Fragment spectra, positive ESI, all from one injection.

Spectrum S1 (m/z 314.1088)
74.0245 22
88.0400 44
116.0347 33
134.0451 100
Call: Mass differences fit C6H12O6 to 134.0451. By mass alone: 116.0347 C4H6NO3+, 88.0400 C3H6NO2+, 74.0245 C2H4NO2+. Retention 0.1 min.

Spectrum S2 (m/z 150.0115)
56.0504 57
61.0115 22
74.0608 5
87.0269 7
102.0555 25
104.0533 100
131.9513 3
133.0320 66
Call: No annotation. Retention 1.2 min.

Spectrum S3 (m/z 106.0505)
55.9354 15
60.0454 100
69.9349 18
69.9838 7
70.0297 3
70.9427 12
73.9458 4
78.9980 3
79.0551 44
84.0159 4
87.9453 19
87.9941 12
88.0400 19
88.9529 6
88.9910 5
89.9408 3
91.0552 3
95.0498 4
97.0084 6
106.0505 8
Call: Tentative composition C3H8NO3+. The call may need more than this one scan. Retention 3.1 min.

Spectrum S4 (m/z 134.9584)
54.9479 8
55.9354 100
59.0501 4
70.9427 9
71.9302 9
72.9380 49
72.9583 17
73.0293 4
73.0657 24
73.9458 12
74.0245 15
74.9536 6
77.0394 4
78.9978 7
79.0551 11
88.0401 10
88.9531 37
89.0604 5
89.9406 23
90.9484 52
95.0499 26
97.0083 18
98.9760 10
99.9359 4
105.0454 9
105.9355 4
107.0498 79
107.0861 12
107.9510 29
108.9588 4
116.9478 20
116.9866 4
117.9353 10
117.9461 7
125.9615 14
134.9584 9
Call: Reads as inorganic or metal-containing ion. (p = 0.80). Retention 3.9 min.

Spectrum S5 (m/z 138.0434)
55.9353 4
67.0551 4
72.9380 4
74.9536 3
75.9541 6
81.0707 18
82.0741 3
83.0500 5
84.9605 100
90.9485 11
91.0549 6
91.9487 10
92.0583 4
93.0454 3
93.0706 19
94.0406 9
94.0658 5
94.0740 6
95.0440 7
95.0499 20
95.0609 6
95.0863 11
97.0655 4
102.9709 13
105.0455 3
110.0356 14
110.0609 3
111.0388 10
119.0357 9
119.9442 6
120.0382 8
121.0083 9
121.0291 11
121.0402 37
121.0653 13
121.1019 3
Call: By mass alone: 110.0356 C4H4N3O+. Retention 6.5 min.

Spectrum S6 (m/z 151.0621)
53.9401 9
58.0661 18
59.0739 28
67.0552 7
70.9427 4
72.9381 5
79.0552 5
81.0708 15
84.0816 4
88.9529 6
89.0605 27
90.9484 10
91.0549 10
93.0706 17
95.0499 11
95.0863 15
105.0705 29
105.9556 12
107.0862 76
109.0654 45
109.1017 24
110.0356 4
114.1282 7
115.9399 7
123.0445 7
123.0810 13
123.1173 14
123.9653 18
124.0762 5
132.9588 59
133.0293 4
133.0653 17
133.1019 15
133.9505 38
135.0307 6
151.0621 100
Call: By mass alone: 135.0307 C5H3N4O+, 123.0445 C7H7O2+, 109.0654 C7H9O+, 105.0705 C8H9+, 95.0499 C6H7O+, 93.0706 C7H9+, 91.0549 C7H7+, 89.0605 C4H9O2+, 81.0708 C6H9+, 79.0552 C6H7+. Possible markers: 89.0605 (polyethylene glycol unit). Retention 6.5 min.

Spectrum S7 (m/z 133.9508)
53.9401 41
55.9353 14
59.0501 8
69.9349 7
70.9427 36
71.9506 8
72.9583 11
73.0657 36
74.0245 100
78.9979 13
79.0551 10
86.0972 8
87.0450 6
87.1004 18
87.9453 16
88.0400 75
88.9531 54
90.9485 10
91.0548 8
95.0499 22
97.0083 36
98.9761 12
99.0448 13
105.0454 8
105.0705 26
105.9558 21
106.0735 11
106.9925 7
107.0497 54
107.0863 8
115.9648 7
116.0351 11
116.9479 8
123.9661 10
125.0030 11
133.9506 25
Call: Mass differences fit CO to 105.9558, CH2O2 to 87.9453. Retention 6.8 min.

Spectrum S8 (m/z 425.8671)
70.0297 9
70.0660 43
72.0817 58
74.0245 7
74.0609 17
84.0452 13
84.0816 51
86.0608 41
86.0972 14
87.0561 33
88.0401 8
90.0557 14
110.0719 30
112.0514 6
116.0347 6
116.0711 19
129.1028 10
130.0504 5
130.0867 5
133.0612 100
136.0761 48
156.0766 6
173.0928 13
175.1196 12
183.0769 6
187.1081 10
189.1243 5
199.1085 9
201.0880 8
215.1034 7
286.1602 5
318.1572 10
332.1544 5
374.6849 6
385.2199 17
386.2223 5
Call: By mass alone: 173.0928 C7H13N2O3+, 130.0504 C5H8NO3+, 129.1028 C6H13N2O+, 116.0711 C5H10NO2+, 116.0347 C4H6NO3+, 110.0719 C5H8N3+, 90.0557 C3H8NO2+, 88.0401 C3H6NO2+, 87.0561 C3H7N2O+, 86.0972 C5H12N+, 86.0608 C4H8NO+, 84.0816 C5H10N+, 84.0452 C4H6NO+, 74.0609 C3H8NO+, 74.0245 C2H4NO2+, 72.0817 C4H10N+, 70.0660 C4H8N+, 70.0297 C3H4NO+. Possible markers: 110.0719 (histidine immonium), 84.0816 (lysine or pipecolate immonium), 70.0660 (proline immonium). Retention 6.8 min.

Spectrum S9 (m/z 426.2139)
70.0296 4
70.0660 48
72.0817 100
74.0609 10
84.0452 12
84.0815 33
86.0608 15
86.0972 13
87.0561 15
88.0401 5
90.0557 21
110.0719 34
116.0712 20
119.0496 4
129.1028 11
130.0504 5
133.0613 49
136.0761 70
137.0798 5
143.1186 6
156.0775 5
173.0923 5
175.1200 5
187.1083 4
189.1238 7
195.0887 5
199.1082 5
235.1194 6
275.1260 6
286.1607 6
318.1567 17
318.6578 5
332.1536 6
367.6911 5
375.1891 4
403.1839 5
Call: By mass alone: 143.1186 C7H15N2O+, 129.1028 C6H13N2O+, 116.0712 C5H10NO2+, 110.0719 C5H8N3+, 90.0557 C3H8NO2+, 88.0401 C3H6NO2+, 87.0561 C3H7N2O+, 86.0972 C5H12N+, 86.0608 C4H8NO+, 84.0815 C5H10N+, 84.0452 C4H6NO+, 74.0609 C3H8NO+, 72.0817 C4H10N+, 70.0660 C4H8N+. Possible markers: 110.0719 (histidine immonium), 84.0815 (lysine or pipecolate immonium), 70.0660 (proline immonium). Candidate ion formulas, none certain: C22H28N5O4+ (97% of fragment height). Retention 6.8 min.

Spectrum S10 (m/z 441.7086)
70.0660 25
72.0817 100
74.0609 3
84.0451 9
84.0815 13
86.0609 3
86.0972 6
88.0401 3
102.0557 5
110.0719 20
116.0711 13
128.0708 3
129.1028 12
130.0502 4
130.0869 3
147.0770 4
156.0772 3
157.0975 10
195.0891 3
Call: By mass alone: 129.1028 C6H13N2O+, 116.0711 C5H10NO2+, 110.0719 C5H8N3+, 102.0557 C4H8NO2+, 86.0972 C5H12N+, 84.0815 C5H10N+, 84.0451 C4H6NO+, 72.0817 C4H10N+, 70.0660 C4H8N+. Possible markers: 110.0719 (histidine immonium), 70.0660 (proline immonium). Retention 6.8 min.

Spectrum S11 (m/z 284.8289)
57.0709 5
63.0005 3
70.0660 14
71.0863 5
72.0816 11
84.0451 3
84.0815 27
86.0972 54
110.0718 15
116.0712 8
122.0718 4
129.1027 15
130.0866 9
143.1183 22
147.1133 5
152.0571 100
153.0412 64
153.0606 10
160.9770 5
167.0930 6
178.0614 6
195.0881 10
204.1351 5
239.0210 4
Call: By mass alone: 84.0815 C5H10N+, 72.0816 C4H10N+, 71.0863 C5H11+, 70.0660 C4H8N+. Possible markers: 84.0815 (lysine or pipecolate immonium). Retention 7.0 min.

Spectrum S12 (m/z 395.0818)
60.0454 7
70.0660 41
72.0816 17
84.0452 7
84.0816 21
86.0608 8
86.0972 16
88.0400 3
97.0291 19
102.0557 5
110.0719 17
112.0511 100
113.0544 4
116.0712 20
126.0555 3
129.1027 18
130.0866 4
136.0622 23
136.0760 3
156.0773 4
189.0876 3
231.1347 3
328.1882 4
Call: By mass alone: 116.0712 C5H10NO2+, 112.0511 C4H6N3O+, 110.0719 C5H8N3+, 97.0291 C5H5O2+, 86.0972 C5H12N+, 86.0608 C4H8NO+, 84.0816 C5H10N+, 84.0452 C4H6NO+, 72.0816 C4H10N+, 70.0660 C4H8N+, 60.0454 C2H6NO+. Possible markers: 110.0719 (histidine immonium), 86.0972 (leucine or isoleucine immonium), 84.0816 (lysine or pipecolate immonium). Candidate ion formulas, none certain: C19H15N4O4S+ (88% of fragment height). Retention 7.1 min.

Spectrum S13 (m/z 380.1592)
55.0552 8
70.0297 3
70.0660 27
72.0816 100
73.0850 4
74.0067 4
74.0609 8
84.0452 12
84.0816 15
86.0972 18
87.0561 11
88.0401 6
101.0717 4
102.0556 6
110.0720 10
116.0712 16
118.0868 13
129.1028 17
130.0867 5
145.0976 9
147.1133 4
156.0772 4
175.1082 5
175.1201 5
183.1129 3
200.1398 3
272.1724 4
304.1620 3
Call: By mass alone: 145.0976 C6H13N2O2+, 129.1028 C6H13N2O+, 118.0868 C5H12NO2+, 116.0712 C5H10NO2+, 110.0720 C5H8N3+, 102.0556 C4H8NO2+, 88.0401 C3H6NO2+, 87.0561 C3H7N2O+, 86.0972 C5H12N+, 84.0816 C5H10N+, 84.0452 C4H6NO+, 74.0609 C3H8NO+, 72.0816 C4H10N+, 70.0660 C4H8N+, 55.0552 C4H7+. Possible markers: 86.0972 (leucine or isoleucine immonium), 70.0660 (proline immonium). Candidate ion formulas, none certain: C14H27N3O7P+ (94% of fragment height). Retention 7.1 min.

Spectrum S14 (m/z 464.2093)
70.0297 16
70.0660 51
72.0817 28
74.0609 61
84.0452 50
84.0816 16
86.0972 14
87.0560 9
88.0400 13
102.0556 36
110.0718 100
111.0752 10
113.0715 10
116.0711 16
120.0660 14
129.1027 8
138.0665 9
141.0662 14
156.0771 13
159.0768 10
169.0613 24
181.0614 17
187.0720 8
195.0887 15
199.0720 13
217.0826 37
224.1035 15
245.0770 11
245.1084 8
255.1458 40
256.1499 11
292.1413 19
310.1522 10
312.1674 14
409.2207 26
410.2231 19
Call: By mass alone: 169.0613 C7H9N2O3+, 159.0768 C6H11N2O3+, 156.0771 C6H10N3O2+, 141.0662 C6H9N2O2+, 138.0665 C6H8N3O+, 120.0660 C4H10NO3+, 116.0711 C5H10NO2+, 113.0715 C5H9N2O+, 110.0718 C5H8N3+, 102.0556 C4H8NO2+, 88.0400 C3H6NO2+, 87.0560 C3H7N2O+, 86.0972 C5H12N+, 84.0816 C5H10N+, 84.0452 C4H6NO+, 74.0609 C3H8NO+, 72.0817 C4H10N+, 70.0660 C4H8N+, 70.0297 C3H4NO+. Possible markers: 110.0718 (histidine immonium), 84.0816 (lysine or pipecolate immonium), 84.0452 (glutamate or glutamine fragment). Retention 7.1 min.

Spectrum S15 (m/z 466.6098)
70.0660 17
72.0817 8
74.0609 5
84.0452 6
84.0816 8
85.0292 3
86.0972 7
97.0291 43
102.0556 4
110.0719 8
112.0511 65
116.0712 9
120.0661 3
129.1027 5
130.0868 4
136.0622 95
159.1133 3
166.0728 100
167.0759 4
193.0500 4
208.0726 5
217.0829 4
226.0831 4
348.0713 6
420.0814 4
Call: By mass alone: 116.0712 C5H10NO2+, 112.0511 C4H6N3O+, 110.0719 C5H8N3+, 97.0291 C5H5O2+, 86.0972 C5H12N+, 84.0816 C5H10N+, 84.0452 C4H6NO+, 72.0817 C4H10N+, 70.0660 C4H8N+. Possible markers: 70.0660 (proline immonium). Retention 7.2 min.

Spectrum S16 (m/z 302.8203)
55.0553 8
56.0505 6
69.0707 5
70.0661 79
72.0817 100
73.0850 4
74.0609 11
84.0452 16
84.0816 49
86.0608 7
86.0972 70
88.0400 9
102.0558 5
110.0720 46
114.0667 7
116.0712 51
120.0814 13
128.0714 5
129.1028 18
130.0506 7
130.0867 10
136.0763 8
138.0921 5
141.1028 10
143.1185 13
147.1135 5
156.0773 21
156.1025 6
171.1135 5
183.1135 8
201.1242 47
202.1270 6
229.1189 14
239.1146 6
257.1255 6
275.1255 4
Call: By mass alone: 102.0558 C4H8NO2+, 88.0400 C3H6NO2+, 86.0972 C5H12N+, 86.0608 C4H8NO+, 84.0816 C5H10N+, 84.0452 C4H6NO+, 74.0609 C3H8NO+, 72.0817 C4H10N+, 70.0661 C4H8N+, 69.0707 C5H9+, 55.0553 C4H7+. Possible markers: 86.0972 (leucine or isoleucine immonium), 84.0816 (lysine or pipecolate immonium), 84.0452 (glutamate or glutamine fragment). Retention 7.2 min.

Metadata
Source: Mus musculus
Mass spectrometer: Q-Exactive
Preparation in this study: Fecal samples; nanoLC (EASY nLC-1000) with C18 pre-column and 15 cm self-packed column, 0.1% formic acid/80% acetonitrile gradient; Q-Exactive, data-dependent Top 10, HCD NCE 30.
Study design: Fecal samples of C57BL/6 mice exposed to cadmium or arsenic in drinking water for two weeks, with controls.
Method: nanoLC Q-Exactive positive DDA
Medium: drinking water
Material: feces
Time: 2 weeks exposure
Strain: C57BL/6
Project: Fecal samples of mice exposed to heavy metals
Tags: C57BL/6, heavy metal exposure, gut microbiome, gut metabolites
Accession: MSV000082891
